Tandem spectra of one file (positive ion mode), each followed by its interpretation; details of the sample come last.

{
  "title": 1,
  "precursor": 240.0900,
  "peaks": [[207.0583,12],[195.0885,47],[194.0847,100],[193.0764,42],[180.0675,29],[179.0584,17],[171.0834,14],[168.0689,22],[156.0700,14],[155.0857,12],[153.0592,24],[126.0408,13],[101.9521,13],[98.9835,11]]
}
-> Losses from the precursor: CH2O2 to 194.0847, C2H4O2 to 180.0675. Retention 307 s.

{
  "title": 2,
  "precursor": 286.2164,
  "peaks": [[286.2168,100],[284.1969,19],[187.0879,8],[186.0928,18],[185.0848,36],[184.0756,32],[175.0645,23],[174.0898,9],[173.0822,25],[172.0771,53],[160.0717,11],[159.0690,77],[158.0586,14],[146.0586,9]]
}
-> Unassigned. Retention 399 s.

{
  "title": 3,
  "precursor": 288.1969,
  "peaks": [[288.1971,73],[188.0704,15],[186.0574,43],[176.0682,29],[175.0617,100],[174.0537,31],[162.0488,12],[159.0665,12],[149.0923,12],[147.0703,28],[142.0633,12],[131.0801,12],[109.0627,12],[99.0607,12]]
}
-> Best ion formula, uncertain: C18H26NO2+. Retention 456 s.

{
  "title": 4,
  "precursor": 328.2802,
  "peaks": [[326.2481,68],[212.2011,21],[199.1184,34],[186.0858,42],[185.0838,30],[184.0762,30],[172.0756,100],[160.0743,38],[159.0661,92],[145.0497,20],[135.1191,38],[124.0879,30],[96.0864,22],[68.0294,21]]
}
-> Unassigned. Retention 470 s.

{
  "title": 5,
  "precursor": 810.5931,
  "peaks": [[749.5045,12],[654.5476,11,"C42H72NO4+"],[626.5479,11],[515.5022,13,"C32H67O4+"],[371.1583,10],[350.9048,12],[321.1570,11,"C16H27NaO3P+"],[276.8911,13],[185.0747,21],[184.0744,100],[151.0377,13,"C8H7O3+"],[134.0896,12],[124.9961,18],[105.1091,10]]
}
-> Best ion formula, uncertain: C44H86NNaO8P+. This ion alone may not settle the call. Estimated probability 0.52. Retention 501 s.

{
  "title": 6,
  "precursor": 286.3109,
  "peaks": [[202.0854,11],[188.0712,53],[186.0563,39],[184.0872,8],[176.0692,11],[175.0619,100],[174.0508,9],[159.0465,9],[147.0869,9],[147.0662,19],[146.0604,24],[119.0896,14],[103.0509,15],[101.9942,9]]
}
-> No annotation. Retention 510 s.

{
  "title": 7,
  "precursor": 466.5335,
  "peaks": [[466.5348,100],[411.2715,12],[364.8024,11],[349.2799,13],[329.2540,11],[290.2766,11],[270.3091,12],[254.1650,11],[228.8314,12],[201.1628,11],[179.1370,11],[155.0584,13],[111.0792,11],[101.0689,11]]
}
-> Best ion formula, uncertain: C32H68N+. A better scan would help confirm this. Much of the strong signal is not assigned to this ion. Retention 542 s.

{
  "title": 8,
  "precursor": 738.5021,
  "peaks": [[738.5017,33,"C39H74NNaO8P+ (precursor)"],[735.5682,16],[735.2738,11],[597.4902,24],[575.5055,19,"C37H67O4+"],[381.2962,15,"C21H42NaO4+"],[354.2906,12],[186.1156,11],[186.0825,19],[185.0766,27],[184.0744,100],[164.0083,45,"C2H8NNaO4P+"],[135.0837,11],[120.9662,12]]
}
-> Best ion formula, uncertain: C39H74NNaO8P+. This ion alone may not settle the call. Estimated probability 0.87. Retention 553 s.

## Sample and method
Organism: Pseudomonas aeruginosa
Mass spectrometer: maXis
Treatment: bicarbonate
Strain: PACF08
Study: Bicarbonate and Pseudomonas 3D
MassIVE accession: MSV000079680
